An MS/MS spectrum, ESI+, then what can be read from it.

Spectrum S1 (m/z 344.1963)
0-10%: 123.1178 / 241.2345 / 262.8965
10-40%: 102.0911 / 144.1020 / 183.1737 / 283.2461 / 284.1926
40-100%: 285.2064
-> By mass alone: 144.1020 C7H14NO2+, 102.0911 C5H12NO+. Formula: undetermined. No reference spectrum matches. RT 240 s.

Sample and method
Species: Homo sapiens
Acquired on: LTQ Velos ETD
Study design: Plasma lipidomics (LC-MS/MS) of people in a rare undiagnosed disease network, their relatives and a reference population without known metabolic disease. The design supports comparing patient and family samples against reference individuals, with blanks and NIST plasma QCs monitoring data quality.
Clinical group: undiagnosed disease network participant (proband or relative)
Method: LC-MS/MS lipidomics positive mode
Material: blood plasma
Title: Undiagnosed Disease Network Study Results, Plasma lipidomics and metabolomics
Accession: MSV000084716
